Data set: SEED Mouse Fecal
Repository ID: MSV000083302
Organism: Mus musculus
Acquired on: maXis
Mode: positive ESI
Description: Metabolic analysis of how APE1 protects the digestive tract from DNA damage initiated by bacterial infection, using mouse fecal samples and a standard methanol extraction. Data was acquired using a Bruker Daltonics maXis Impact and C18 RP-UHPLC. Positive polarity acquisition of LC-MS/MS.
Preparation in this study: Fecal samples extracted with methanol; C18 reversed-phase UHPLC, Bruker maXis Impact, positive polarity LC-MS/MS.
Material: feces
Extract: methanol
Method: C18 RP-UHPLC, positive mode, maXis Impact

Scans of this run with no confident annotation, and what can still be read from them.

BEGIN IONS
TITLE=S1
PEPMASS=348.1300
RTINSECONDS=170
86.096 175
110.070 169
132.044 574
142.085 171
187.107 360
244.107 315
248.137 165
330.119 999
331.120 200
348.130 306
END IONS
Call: Ion formula probably C15H18N5O5+. Another ion of the same compound would help confirm this. (p = 0.59).
Annotated peaks: m/z 86.096 C5H12N+; m/z 110.070 C5H8N3+; m/z 132.044 C8H6NO+; m/z 142.085 C7H12NO2+; m/z 244.107 C13H14N3O2+; m/z 248.137 C13H18N3O2+; m/z 330.119 C15H16N5O4+; m/z 348.130 C15H18N5O5+ (precursor)

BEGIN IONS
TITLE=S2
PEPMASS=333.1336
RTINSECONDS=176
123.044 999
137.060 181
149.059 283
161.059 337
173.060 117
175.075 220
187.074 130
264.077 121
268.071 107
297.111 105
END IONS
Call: Ion formula probably C18H21O6+. (p = 0.69).
Annotated peaks: m/z 123.044 C7H7O2+; m/z 137.060 C8H9O2+; m/z 149.059 C9H9O2+; m/z 161.059 C10H9O2+; m/z 173.060 C11H9O2+; m/z 175.075 C11H11O2+; m/z 187.074 C12H11O2+; m/z 297.111 C18H17O4+

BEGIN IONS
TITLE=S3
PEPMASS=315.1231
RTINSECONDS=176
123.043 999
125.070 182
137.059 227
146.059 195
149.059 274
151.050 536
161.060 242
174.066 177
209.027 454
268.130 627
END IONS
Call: Ion formula probably C18H19O5+.
